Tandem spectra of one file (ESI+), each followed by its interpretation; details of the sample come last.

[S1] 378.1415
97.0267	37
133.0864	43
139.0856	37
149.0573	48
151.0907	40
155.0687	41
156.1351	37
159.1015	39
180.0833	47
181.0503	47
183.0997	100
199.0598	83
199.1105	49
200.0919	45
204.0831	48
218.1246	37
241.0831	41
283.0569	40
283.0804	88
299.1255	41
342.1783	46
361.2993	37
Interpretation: Tentative formulas, best first: C19H19F3N3O2+, score 0.16. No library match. tR 75 s.

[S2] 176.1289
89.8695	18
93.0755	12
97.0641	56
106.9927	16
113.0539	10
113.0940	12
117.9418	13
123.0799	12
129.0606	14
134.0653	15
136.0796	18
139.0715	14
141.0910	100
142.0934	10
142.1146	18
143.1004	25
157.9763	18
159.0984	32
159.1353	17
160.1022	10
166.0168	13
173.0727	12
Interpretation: Ion formula C8H18NO3+; adduct and structure open. Much of the strong signal is not assigned to this ion. tR 74 s.

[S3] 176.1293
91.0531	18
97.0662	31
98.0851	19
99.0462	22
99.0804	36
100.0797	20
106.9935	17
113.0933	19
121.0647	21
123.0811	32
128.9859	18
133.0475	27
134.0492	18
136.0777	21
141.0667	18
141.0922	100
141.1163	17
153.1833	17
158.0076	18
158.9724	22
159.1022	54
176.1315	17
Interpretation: Ion formula C8H18NO3+; adduct and structure open. tR 82 s.

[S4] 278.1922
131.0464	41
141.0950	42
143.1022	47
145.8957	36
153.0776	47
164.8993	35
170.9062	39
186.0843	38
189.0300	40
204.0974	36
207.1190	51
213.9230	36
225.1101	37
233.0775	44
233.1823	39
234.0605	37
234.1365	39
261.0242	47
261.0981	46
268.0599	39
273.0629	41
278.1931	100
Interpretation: Best ion formula, uncertain: C20H24N+. A better scan would help confirm this. Much of the strong signal is not assigned to this ion. tR 81 s.

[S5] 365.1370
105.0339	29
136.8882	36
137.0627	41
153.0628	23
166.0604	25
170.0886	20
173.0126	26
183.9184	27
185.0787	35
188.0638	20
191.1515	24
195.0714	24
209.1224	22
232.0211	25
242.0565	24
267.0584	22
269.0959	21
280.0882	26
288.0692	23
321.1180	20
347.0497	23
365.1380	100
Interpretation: Ion formula C20H22NaO5+; adduct and structure open. Another ion of the same compound would help confirm this. Much of the strong signal is not assigned to this ion. tR 85 s.

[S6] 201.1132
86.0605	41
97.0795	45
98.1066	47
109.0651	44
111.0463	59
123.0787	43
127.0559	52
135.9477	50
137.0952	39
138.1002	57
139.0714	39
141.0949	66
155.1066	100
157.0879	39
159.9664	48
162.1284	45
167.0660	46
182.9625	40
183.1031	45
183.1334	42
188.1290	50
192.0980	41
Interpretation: Ion formula C10H17O4+; adduct and structure open. Much of the strong signal is not assigned to this ion. tR 78 s.

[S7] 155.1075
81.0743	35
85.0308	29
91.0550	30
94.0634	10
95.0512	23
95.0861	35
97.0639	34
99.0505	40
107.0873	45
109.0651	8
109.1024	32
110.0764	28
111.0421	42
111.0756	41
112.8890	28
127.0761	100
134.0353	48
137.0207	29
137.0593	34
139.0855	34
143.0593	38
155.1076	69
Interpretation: Ion formula C9H15O2+; adduct and structure open. tR 79 s.

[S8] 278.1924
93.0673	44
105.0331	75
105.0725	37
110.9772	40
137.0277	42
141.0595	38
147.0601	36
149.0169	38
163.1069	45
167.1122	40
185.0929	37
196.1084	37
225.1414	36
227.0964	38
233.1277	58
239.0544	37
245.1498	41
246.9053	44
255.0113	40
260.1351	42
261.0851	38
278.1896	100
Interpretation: Best ion formula, uncertain: C20H24N+. A better scan would help confirm this. Much of the strong signal is not assigned to this ion. tR 78 s.

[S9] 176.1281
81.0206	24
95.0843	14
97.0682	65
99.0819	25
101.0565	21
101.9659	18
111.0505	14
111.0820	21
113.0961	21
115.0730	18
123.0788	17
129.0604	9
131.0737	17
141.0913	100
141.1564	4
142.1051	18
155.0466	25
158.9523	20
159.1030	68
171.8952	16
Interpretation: Best ion formula, uncertain: C8H18NO3+. tR 84 s.

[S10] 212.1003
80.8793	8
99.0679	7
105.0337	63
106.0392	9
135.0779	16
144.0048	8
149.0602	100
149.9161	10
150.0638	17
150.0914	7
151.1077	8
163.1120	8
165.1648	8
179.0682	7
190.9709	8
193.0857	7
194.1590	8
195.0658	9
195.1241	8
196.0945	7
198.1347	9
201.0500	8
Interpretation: Fragments with one fitting formula: 151.1077 C5H15N2O3+. No confident formula. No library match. tR 87 s.

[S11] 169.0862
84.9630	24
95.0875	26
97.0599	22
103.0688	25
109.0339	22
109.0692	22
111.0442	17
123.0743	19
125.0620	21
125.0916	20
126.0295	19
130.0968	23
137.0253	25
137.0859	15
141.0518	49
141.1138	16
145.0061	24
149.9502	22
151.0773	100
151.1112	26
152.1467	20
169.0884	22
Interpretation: Best ion formula, uncertain: C9H13O3+. Much of the strong signal is not assigned to this ion. tR 78 s.

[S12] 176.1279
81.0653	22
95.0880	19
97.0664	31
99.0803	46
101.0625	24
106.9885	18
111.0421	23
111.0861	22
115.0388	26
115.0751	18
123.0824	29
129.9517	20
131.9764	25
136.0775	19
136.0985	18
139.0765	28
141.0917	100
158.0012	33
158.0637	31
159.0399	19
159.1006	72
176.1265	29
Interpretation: Best ion formula, uncertain: C8H18NO3+. tR 76 s.

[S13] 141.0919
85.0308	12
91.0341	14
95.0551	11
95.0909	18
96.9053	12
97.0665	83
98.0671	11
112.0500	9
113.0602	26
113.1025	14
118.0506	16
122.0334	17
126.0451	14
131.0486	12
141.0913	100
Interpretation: Best ion formula, uncertain: C8H13O2+. tR 84 s.

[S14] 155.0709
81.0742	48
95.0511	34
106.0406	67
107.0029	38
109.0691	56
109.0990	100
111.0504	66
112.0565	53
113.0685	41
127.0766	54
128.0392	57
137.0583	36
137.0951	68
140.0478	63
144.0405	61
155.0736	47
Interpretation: Best ion formula, uncertain: C8H11O3+. tR 88 s.

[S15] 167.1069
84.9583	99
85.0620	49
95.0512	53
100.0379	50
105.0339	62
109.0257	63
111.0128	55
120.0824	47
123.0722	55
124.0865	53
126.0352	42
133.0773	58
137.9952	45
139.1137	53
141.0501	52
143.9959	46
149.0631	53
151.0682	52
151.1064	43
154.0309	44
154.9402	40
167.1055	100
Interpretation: Fragments with one fitting formula: 120.0824 C8H10N+, 95.0512 C6H7O+. No confident formula. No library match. tR 84 s.

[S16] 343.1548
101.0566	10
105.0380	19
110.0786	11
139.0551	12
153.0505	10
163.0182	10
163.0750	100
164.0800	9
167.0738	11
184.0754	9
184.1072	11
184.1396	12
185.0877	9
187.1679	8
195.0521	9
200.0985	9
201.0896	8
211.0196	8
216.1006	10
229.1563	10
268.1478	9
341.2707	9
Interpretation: [M+H]+ of C20H22O5; probably Di(propylene glycol) dibenzoate, CC(COCC(C)OC(=O)c1ccccc1)OC(=O)c1ccccc1 or a near isomer. (p = 0.74). tR 85 s.
Annotated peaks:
- 139.0551 = C11H7+
- 163.0750 = C10H11O2+ (loss of C10H12O3)
Ranked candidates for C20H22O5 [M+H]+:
- Di(propylene glycol) dibenzoate, CC(COCC(C)OC(=O)c1ccccc1)OC(=O)c1ccccc1, p=43%
- 3-(3-benzoyloxypropoxy)propyl benzoate, O=C(OCCCOCCCOC(=O)c1ccccc1)c1ccccc1, p=6%
- other, p=51%

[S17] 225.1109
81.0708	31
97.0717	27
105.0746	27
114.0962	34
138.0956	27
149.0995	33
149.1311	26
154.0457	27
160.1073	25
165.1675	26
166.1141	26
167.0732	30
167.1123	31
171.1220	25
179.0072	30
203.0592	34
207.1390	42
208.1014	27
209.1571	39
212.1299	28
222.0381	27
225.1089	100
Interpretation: No confident formula. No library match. tR 74 s.

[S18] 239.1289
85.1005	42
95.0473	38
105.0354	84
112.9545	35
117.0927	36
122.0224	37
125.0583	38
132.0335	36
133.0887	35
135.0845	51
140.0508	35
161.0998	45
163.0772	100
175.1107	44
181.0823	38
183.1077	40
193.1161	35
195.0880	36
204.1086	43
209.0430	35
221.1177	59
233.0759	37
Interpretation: Best ion formula, uncertain: C13H19O4+. Much of the strong signal is not assigned to this ion. tR 78 s.

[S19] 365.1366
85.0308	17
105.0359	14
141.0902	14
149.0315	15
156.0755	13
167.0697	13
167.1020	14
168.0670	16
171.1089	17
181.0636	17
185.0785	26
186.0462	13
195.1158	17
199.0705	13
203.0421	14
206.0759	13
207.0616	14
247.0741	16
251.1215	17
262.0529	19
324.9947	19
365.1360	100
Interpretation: Best ion formula, uncertain: C20H22NaO5+. Another ion of the same compound would help confirm this. tR 79 s.

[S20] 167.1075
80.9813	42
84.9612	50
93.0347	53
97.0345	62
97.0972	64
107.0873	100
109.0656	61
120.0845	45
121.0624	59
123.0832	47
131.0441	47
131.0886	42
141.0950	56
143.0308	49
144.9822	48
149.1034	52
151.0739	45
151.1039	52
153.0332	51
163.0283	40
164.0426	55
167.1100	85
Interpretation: Ion formula C10H15O2+; adduct and structure open. Much of the strong signal is not assigned to this ion. tR 75 s.

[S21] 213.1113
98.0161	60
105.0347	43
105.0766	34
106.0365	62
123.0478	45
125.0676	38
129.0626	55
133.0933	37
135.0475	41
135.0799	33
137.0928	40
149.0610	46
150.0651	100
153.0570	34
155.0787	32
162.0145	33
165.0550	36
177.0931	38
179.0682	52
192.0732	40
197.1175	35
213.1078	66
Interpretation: No confident formula. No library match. tR 77 s.

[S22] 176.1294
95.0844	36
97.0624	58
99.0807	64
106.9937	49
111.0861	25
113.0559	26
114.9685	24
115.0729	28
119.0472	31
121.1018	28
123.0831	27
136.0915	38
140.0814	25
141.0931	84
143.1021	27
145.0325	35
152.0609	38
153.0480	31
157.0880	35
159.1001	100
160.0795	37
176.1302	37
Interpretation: Best ion formula, uncertain: C8H18NO3+. Much of the strong signal is not assigned to this ion. tR 72 s.

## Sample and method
Source: Homo sapiens
Acquired on: maXis
Preparation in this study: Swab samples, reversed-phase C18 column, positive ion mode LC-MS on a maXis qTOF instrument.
Sample: method: C18 column, positive mode, maXis; material: swab, ear
Project: Surferbiome Morocco
